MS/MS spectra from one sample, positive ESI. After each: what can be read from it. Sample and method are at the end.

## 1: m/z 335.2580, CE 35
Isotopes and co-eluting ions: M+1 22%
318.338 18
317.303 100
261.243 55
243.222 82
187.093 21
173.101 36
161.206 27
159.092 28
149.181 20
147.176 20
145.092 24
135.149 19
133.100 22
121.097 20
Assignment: Ion formula probably C21H35O3+. A better scan would help confirm this. Some main peaks are unassigned, so the spectrum may be mixed. Retention time: 47.7 min.

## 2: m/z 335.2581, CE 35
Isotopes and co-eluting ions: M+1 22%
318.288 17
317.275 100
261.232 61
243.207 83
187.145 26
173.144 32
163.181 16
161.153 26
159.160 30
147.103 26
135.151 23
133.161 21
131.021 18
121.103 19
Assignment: Ion formula probably C21H35O3+. A better scan would help confirm this. Some main peaks are unassigned, so the spectrum may be mixed. Retention time: 47.7 min.

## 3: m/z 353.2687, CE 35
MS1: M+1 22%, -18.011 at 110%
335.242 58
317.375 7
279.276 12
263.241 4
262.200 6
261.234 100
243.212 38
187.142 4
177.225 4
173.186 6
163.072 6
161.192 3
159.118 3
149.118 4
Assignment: Ion formula probably C21H37O4+. This ion alone may not settle the call. Some main peaks are unassigned, so the spectrum may be mixed. Retention time: 47.8 min.

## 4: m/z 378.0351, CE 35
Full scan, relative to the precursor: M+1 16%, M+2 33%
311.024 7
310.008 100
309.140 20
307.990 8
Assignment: Reads as inorganic or metal-containing ion. A better scan would help confirm this. Retention time: 47.8 min.

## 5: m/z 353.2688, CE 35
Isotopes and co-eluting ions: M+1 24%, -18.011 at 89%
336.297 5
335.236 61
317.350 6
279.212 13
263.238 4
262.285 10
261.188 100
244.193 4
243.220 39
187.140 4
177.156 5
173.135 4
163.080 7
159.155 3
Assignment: Ion formula probably C21H37O4+. This ion alone may not settle the call. Some main peaks are unassigned, so the spectrum may be mixed. Retention time: 47.8 min.

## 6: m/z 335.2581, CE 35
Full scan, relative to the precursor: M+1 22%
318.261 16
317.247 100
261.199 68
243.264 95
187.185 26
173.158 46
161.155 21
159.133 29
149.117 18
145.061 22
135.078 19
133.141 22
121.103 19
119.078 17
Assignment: Ion formula probably C21H35O3+. Some main peaks are unassigned, so the spectrum may be mixed. Retention time: 47.8 min.

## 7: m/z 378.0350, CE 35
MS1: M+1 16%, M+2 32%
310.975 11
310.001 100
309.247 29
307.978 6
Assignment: Reads as inorganic or metal-containing ion. A better scan would help confirm this. Retention time: 47.8 min.

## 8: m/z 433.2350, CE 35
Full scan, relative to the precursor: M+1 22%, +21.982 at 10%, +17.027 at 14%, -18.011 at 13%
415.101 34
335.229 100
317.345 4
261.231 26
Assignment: Ion formula probably C21H38O7P+. A better scan would help confirm this. Some main peaks are unassigned, so the spectrum may be mixed. Retention time: 47.8 min.

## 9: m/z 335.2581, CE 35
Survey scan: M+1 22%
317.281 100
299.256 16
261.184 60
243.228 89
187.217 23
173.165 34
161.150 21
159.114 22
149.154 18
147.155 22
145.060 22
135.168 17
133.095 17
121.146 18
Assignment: Ion formula probably C21H35O3+. A better scan would help confirm this. Some main peaks are unassigned, so the spectrum may be mixed. Retention time: 47.8 min.

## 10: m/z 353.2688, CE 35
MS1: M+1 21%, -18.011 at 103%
335.270 47
317.371 6
279.293 13
263.289 4
261.222 100 C18H29O+
243.236 34
177.096 4
173.192 5
163.187 6
161.164 3
159.194 3
149.191 3
135.158 3
121.035 3
Assignment: Ion formula probably C21H37O4+. This ion alone may not settle the call. Retention time: 47.8 min.

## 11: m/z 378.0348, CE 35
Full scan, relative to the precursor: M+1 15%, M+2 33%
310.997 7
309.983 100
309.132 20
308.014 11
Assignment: Reads as inorganic or metal-containing ion. A better scan would help confirm this. Retention time: 47.8 min.

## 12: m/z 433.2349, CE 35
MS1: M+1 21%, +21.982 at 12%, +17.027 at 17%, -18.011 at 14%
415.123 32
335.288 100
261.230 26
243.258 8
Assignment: Ion formula probably C21H38O7P+. A better scan would help confirm this. Some main peaks are unassigned, so the spectrum may be mixed. Retention time: 47.8 min.

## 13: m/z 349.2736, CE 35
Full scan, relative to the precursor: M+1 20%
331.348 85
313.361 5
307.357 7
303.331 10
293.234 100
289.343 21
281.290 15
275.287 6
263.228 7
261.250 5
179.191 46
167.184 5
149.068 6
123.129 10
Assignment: Ion formula probably C22H37O3+. A better scan would help confirm this. Some main peaks are unassigned, so the spectrum may be mixed. Retention time: 47.8 min.

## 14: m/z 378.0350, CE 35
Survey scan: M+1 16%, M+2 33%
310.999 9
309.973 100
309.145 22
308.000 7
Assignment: Reads as inorganic or metal-containing ion. A better scan would help confirm this. Retention time: 47.9 min.

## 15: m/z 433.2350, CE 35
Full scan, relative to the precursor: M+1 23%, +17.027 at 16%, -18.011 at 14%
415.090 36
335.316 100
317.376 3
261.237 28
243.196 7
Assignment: Ion formula probably C21H38O7P+. A better scan would help confirm this. Some main peaks are unassigned, so the spectrum may be mixed. Retention time: 47.9 min.

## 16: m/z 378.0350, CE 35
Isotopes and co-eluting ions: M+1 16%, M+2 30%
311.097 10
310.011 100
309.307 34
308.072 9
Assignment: Reads as inorganic or metal-containing ion. A better scan would help confirm this. Retention time: 47.9 min.

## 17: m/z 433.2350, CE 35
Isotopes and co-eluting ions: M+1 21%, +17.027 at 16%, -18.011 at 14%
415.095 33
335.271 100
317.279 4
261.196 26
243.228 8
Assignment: Ion formula probably C21H38O7P+. A better scan would help confirm this. Some main peaks are unassigned, so the spectrum may be mixed. Retention time: 47.9 min.

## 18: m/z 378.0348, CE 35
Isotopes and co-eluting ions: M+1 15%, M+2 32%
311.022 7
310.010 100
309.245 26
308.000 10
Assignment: Reads as inorganic or metal-containing ion. A better scan would help confirm this. Retention time: 47.9 min.

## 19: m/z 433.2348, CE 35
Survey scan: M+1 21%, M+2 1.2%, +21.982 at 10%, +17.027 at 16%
415.088 35
335.236 100 C17H36O4P+
261.237 26
243.258 8
Assignment: Ion formula probably C21H38O7P+. A better scan would help confirm this. Retention time: 47.9 min.

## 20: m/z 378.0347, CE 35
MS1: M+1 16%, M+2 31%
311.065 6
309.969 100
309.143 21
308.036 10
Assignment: Reads as inorganic or metal-containing ion. A better scan would help confirm this. Retention time: 48.0 min.

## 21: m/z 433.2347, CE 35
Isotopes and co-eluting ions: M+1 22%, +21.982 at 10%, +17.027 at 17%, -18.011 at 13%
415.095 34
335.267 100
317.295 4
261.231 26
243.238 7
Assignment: Ion formula probably C21H38O7P+. A better scan would help confirm this. Some main peaks are unassigned, so the spectrum may be mixed. Retention time: 48.0 min.

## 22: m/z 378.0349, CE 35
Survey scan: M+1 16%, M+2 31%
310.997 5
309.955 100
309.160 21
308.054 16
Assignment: Reads as inorganic or metal-containing ion. A better scan would help confirm this. Retention time: 48.0 min.

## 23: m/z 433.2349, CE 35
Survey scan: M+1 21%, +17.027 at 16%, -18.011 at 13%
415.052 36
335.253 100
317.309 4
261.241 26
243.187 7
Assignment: Ion formula probably C21H38O7P+. A better scan would help confirm this. Some main peaks are unassigned, so the spectrum may be mixed. Retention time: 48.0 min.

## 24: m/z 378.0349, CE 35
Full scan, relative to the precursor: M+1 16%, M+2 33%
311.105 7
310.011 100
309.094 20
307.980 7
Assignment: Reads as inorganic or metal-containing ion. A better scan would help confirm this. Retention time: 48.0 min.

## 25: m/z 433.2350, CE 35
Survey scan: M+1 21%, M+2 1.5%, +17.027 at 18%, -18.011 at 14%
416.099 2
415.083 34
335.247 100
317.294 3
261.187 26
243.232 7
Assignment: Ion formula probably C21H38O7P+. A better scan would help confirm this. Some main peaks are unassigned, so the spectrum may be mixed. Retention time: 48.0 min.

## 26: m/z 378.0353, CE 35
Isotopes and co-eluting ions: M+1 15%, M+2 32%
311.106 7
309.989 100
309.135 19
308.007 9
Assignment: Reads as inorganic or metal-containing ion. A better scan would help confirm this. Retention time: 48.0 min.

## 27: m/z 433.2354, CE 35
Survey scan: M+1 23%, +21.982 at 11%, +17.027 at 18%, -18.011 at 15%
415.094 40
336.232 3
335.237 100 C17H36O4P+
317.384 4
261.241 25 C15H33O3+
243.212 8 C18H27+
Assignment: Ion formula probably C21H38O7P+. A better scan would help confirm this. Retention time: 48.1 min.

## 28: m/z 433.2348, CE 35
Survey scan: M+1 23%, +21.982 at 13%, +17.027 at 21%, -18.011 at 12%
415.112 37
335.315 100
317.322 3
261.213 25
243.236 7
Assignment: Ion formula probably C21H38O7P+. A better scan would help confirm this. Some main peaks are unassigned, so the spectrum may be mixed. Retention time: 48.1 min.

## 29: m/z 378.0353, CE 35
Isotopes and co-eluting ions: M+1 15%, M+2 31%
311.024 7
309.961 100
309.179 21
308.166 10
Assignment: Reads as inorganic or metal-containing ion. A better scan would help confirm this. Retention time: 48.1 min.

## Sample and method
Listed for the study as a whole: Jatropha curcas, blank sample
Mass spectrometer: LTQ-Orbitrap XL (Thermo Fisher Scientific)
Sample: tissue: fruit; isolate: KDRI2022_SE15_JC0002; organism: Jatropha curcas; dev stage: stage 2
Title: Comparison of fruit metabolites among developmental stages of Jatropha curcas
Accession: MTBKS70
